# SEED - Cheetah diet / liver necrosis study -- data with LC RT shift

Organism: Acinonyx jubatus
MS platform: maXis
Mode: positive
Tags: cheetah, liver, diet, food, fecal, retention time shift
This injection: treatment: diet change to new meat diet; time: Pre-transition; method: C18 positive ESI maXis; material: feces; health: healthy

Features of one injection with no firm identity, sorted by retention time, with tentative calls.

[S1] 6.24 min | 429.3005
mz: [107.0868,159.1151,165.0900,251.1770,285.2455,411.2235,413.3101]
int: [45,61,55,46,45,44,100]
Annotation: The ion is C27H41O4+. This scan alone may not settle the call.

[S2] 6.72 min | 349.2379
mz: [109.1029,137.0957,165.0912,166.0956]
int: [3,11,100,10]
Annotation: Tentatively 7'-Carboxy-alpha-chromanol, Cc1c(C)c2c(c(C)c1O)CCC(C)(CCCC(C)CCC(=O)O)O2 (C21H32O4, [M+H]+).
Peak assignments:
- 165.0912: C10H13O2+ (loss of C11H20O2)
- 137.0957: C9H13O+
Ranked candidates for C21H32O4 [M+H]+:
- 67% 7'-Carboxy-alpha-chromanol, Cc1c(C)c2c(c(C)c1O)CCC(C)(CCCC(C)CCC(=O)O)O2
- 33% none of these

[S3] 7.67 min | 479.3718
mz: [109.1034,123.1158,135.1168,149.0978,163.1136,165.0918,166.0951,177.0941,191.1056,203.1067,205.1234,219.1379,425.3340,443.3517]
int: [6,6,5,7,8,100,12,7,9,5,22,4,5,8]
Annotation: C29H51O5+; most likely C29H50O5 as [M+H]+. No structure assigned. This scan alone may not settle the call.
Peak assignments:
- 443.3517: C29H47O3+ (loss of 2 H2O)
- 219.1379: C14H19O2+
- 205.1234: C13H17O2+
- 203.1067: C13H15O2+
- 165.0918: C10H13O2+
- 135.1168: C10H15+
Ranked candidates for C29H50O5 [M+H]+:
- 21% Cc1c(C)c2c(c(C)c1O)CCC(C)(CCCC(C)CCCC(C)(O)CCC(O)C(C)(C)O)O2
- 7% Cc1c(C)c2c(c(C)c1O)CCC(C)(CCCC(CO)CCCC(CO)CCCC(C)CO)O2
- 6% CCC(O)C(O)CCC(C)(O)CCCC(C)CCCC1(C)CCc2c(C)c(O)c(C)c(C)c2O1
- 66% none of these

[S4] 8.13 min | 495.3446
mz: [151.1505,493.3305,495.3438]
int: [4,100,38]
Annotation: Ion formula probably C30H48NaO4+. This scan alone may not settle the call.
